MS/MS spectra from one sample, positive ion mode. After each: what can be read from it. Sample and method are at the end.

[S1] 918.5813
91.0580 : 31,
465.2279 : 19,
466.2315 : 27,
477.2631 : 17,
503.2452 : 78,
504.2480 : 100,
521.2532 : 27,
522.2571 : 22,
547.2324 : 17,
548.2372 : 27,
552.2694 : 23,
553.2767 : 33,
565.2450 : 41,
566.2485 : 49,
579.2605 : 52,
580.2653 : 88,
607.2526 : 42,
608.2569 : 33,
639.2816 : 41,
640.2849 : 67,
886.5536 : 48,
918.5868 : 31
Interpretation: Not annotated. RT 11.7 min.

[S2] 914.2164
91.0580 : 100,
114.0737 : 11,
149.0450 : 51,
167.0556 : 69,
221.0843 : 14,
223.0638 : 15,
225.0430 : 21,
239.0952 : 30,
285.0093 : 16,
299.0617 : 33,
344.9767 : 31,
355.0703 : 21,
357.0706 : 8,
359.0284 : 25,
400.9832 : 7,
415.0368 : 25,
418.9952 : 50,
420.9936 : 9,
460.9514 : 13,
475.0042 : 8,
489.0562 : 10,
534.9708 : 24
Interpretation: Likely siloxane background ion. Estimated probability 0.95. RT 11.5 min.

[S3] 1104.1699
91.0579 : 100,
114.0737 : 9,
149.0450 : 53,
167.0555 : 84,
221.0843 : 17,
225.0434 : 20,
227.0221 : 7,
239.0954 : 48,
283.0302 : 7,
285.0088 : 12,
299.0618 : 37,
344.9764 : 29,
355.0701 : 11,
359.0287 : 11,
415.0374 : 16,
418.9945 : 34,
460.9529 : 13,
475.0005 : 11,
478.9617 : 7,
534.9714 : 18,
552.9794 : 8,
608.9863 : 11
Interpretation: Likely siloxane background ion. Estimated probability 0.95. RT 11.8 min.

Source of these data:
Source given for the study: environmental samples
Instrument: Q Exactive
Preparation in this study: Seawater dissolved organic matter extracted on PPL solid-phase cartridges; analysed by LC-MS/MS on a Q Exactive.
Run details: setting: coastal survey (SMART); extract: PPL solid phase extraction; material: seawater dissolved organic matter (PPL extract)
Dataset: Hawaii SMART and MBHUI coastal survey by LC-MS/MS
Keywords: DOM, Hawaii, Non-targeted LC-MS/MS
